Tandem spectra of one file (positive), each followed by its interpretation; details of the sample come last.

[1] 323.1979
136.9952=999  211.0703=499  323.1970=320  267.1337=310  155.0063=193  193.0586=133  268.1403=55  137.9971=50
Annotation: Tentative composition C15H32O5P+. This scan alone may not settle the call. Some main peaks are unassigned, so the spectrum may be mixed. RT = 263 s

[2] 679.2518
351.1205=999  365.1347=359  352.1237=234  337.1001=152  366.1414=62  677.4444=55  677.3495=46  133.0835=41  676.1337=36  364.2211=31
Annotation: Tentative composition C38H40NaO10+. (p = 0.60). RT = 261 s

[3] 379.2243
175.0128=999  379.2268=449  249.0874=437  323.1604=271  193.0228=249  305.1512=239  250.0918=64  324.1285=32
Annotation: Neutral losses: C4H8 to 323.1604. No formula scored well. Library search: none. RT = 259 s

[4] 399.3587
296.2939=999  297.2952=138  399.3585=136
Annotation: [M+H]+ of C23H46N2O3; probably pendecamaine, CCCCCCCCCCCCCCCC(=O)NCCC[N+](C)(C)CC(=O)[O-] or a near isomer. This scan alone may not settle the call. (p = 0.76). RT = 265 s.
Ranked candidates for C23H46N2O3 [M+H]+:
- pendecamaine, CCCCCCCCCCCCCCCC(=O)NCCC[N+](C)(C)CC(=O)[O-] (0.76)
- other (0.24)
Fragment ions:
- 399.3585 = precursor
- 296.2939 = C19H38NO+

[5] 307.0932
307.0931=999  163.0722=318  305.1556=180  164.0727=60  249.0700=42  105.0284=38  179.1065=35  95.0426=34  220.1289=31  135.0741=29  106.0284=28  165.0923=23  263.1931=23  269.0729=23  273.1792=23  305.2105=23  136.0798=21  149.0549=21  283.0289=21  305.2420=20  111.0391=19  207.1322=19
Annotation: Tentative composition C17H16NaO4+. This scan alone may not settle the call. RT = 265 s

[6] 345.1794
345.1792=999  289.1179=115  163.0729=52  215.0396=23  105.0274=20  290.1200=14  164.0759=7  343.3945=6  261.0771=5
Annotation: Ion C19H25N2O4+, likely [M+H]+ of C19H24N2O4; structure open. This scan alone may not settle the call. (p = 0.73). RT = 264 s.
Fragment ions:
- 345.1792 = precursor
- 289.1179 = C15H17N2O4+
- 105.0274 = C2H5N2O3+

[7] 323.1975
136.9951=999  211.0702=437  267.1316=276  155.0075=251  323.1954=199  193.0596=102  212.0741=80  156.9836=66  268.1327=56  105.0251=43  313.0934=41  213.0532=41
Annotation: Tentative composition C15H32O5P+. This scan alone may not settle the call. Some main peaks are unassigned, so the spectrum may be mixed. RT = 265 s

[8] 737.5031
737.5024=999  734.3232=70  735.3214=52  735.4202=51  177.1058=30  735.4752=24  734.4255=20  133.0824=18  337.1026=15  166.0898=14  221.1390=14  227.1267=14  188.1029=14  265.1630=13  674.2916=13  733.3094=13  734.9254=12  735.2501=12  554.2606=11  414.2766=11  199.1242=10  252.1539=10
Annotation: Ion formula C36H74NaO13+; adduct and structure open. This ion alone may not settle the call. RT = 256 s

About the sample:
Species: Homo sapiens
MS platform: maXis
Clinical group: healthy
Material: skin
Title: DrugMetabolism
Repository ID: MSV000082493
